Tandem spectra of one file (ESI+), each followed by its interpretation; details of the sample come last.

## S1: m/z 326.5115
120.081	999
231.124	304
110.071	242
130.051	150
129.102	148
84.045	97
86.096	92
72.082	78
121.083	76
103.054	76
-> Small ions: 86.096 C5H12N+, 84.045 C4H6NO+, 72.082 C4H10N+. Eluted at 200 s.

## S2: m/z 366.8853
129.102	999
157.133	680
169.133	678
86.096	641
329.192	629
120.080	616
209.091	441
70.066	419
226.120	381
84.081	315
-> Small ions: 86.096 C5H12N+, 84.081 C5H10N+, 70.066 C4H8N+. Eluted at 200 s.

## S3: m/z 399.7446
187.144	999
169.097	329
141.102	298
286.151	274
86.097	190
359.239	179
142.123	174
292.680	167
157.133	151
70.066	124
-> Small ions: 86.097 C5H12N+, 70.066 C4H8N+. Eluted at 201 s.

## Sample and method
Source given for the study: food metagenome
Instrument: maXis
Study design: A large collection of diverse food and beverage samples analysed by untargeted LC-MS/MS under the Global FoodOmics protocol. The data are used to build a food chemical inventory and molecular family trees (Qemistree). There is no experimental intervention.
Material: soylent
Method: dilution 1x
Data set: GFOP - subsets - Qemistree
Accession: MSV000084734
